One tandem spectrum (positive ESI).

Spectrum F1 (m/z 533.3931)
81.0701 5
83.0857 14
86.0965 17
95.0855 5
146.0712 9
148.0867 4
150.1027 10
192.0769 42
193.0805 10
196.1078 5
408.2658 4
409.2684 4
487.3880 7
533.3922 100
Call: Losses from the precursor: CH2O2 to 487.3880. Low-mass fragments fit 150.1027 C8H12N3+, 148.0867 C8H10N3+, 146.0712 C8H8N3+, 95.0855 C7H11+, 86.0965 C5H12N+, 83.0857 C6H11+, 81.0701 C6H9+. Elutes at 710 s.

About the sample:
Sample origin: Ampelomyces
Acquired on: Q Exactive
Method: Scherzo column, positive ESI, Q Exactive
Material: fungal Mycelia
Extract: methanol-water (1:1)
Time: 24 h
Title: Tomato Endophyte Positive Mode
Tags: Tomato, Endophyte
